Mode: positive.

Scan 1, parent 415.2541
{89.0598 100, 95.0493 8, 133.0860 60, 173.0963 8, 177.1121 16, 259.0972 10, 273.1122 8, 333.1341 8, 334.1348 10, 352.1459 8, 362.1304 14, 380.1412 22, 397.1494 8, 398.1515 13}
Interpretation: Small ions: 133.0860 C6H13O3+, 95.0493 C6H7O+, 89.0598 C4H9O2+. Possible markers: 133.0860 (polyethylene glycol unit), 89.0598 (polyethylene glycol unit). No confident formula. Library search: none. Observed at 3.9 min.

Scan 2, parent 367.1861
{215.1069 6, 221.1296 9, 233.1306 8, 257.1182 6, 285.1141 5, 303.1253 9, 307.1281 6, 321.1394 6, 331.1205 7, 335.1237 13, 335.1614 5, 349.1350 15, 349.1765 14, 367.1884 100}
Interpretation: No confident formula. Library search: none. Observed at 3.9 min.

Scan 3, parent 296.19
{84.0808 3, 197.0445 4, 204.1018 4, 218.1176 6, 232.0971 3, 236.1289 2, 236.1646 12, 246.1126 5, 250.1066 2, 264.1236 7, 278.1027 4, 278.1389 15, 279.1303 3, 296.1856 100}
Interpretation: Small ions: 84.0808 C5H10N+. Possible markers: 84.0808 (lysine or pipecolate immonium). No confident formula. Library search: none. Observed at 3.9 min.

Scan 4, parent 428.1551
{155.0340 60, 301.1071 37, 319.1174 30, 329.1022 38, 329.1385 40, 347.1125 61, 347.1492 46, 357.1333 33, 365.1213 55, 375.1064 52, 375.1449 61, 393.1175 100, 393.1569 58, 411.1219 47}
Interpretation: Small ions: 155.0340 C7H7O4+. No confident formula. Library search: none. Observed at 3.9 min.

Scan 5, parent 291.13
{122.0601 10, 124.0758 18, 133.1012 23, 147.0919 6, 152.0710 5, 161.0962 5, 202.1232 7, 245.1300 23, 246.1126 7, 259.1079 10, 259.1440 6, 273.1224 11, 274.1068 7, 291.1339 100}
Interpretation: Small ions: 152.0710 C8H10NO2+, 147.0919 C9H11N2+, 133.1012 C10H13+, 124.0758 C7H10NO+, 122.0601 C7H8NO+. No confident formula. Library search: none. Observed at 3.9 min.

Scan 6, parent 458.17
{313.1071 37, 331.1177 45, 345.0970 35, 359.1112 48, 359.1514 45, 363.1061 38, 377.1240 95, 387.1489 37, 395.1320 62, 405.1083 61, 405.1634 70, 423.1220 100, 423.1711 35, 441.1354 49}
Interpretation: No confident formula. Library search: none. Observed at 3.9 min.

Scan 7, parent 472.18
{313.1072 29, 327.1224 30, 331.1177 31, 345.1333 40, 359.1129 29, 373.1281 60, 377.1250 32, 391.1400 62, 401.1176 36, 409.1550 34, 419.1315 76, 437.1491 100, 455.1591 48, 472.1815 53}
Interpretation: No confident formula. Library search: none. Observed at 3.9 min.

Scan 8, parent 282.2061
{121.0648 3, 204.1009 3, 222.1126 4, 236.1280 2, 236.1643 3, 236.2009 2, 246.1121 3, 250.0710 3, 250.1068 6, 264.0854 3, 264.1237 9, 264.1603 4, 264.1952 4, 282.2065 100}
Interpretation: Small ions: 121.0648 C8H9O+. No confident formula. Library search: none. Observed at 3.9 min.

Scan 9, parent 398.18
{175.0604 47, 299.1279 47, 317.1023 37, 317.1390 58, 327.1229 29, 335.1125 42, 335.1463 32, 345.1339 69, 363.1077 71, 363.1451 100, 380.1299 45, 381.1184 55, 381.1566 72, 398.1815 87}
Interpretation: No confident formula. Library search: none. Observed at 3.9 min.

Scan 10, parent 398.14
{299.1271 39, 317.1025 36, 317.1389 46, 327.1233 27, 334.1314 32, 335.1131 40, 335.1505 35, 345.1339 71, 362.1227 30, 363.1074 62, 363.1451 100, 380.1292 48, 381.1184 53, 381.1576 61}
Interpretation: No confident formula. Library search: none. Observed at 4.0 min.

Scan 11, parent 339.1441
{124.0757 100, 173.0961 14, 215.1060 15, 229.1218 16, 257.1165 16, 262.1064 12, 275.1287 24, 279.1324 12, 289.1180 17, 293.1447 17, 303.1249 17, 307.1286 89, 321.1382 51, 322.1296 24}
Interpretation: Small ions: 124.0757 C7H10NO+. No confident formula. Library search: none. Observed at 4.0 min.

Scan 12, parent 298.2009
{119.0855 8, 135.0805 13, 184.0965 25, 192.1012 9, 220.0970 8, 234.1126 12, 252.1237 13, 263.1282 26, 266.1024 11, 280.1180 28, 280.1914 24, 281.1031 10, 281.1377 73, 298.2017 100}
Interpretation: Small ions: 135.0805 C9H11O+, 119.0855 C9H11+. No confident formula. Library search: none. Observed at 4.0 min.

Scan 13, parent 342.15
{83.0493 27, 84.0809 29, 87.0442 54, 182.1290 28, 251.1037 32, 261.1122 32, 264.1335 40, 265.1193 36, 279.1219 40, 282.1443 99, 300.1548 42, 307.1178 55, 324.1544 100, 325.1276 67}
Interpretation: Likely metal adduct ion. Estimated probability 0.60. Observed at 4.0 min.

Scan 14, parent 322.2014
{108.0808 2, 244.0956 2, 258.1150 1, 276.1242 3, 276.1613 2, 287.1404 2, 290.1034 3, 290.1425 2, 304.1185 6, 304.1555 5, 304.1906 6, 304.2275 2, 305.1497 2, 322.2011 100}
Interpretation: Small ions: 108.0808 C7H10N+. No confident formula. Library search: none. Observed at 4.0 min.

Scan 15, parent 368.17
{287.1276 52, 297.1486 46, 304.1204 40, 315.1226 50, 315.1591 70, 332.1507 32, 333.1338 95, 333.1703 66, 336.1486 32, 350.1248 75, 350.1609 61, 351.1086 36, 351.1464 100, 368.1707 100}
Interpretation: No confident formula. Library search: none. Observed at 4.0 min.

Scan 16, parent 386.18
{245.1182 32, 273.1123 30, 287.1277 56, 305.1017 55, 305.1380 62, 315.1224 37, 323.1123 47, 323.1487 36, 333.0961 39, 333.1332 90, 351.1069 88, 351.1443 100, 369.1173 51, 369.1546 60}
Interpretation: No confident formula. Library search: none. Observed at 4.1 min.

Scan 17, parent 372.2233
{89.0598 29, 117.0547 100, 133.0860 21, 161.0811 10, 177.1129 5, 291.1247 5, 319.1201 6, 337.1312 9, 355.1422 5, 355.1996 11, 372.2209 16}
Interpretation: Small ions: 161.0811 C7H13O4+, 133.0860 C6H13O3+, 117.0547 C5H9O3+, 89.0598 C4H9O2+. Possible markers: 133.0860 (polyethylene glycol unit), 89.0598 (polyethylene glycol unit). No confident formula. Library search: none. Observed at 4.1 min.

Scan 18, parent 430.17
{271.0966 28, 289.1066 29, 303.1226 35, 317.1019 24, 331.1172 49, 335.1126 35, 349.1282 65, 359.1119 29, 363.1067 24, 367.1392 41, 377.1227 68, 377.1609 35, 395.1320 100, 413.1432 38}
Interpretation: No confident formula. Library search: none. Observed at 4.1 min.

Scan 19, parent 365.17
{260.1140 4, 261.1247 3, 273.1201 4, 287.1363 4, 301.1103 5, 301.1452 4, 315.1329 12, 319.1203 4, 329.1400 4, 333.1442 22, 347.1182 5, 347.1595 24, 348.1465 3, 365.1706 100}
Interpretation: No confident formula. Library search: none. Observed at 4.1 min.

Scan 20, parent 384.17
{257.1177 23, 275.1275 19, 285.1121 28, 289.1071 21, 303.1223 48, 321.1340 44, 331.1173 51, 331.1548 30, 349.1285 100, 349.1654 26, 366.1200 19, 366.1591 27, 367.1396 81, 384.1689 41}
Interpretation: Likely metal adduct ion. Estimated probability 0.78. Observed at 4.1 min.

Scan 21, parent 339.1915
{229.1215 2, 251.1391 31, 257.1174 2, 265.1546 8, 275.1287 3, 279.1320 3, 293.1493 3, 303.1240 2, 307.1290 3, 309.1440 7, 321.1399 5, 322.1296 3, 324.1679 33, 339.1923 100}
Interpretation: No confident formula. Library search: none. Observed at 4.1 min.

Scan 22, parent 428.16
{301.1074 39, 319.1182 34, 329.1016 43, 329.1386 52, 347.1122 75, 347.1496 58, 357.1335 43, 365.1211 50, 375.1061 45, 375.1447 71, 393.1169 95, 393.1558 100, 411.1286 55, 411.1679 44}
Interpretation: Likely metal adduct ion. Estimated probability 0.74. Observed at 4.1 min.

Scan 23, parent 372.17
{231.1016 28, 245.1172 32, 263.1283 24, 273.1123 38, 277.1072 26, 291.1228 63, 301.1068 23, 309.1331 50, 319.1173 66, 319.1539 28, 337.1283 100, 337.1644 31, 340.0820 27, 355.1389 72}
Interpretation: Reads as calcium adduct ion (CaC16H30NO6+). Estimated probability 0.80. Observed at 4.1 min.

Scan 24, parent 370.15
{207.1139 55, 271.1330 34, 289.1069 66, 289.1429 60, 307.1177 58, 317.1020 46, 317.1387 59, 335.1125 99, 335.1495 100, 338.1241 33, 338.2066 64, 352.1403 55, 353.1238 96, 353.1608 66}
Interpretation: No confident formula. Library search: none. Observed at 4.1 min.

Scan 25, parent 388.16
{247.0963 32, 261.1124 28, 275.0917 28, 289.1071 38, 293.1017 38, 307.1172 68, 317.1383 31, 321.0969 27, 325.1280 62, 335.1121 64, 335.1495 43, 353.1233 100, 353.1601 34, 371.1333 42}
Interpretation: No confident formula. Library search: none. Observed at 4.2 min.

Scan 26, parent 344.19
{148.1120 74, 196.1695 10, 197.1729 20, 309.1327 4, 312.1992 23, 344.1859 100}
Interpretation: Small ions: 148.1120 C10H14N+. No confident formula. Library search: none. Observed at 4.2 min.

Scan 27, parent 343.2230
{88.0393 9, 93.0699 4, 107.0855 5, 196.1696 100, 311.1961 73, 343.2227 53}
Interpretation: Small ions: 88.0393 C3H6NO2+. No confident formula. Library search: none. Observed at 4.2 min.

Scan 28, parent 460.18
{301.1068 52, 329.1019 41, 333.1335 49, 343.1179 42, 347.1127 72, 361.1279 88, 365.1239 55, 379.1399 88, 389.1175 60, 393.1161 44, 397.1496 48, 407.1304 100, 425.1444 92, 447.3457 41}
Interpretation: No confident formula. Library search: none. Observed at 4.2 min.

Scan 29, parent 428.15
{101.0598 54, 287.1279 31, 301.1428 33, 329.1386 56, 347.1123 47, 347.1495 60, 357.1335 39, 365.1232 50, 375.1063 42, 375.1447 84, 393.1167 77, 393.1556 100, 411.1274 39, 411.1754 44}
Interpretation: Likely metal adduct ion. Estimated probability 0.69. Observed at 4.3 min.

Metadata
Source given for the study: environmental samples
Instrument: Q Exactive
Run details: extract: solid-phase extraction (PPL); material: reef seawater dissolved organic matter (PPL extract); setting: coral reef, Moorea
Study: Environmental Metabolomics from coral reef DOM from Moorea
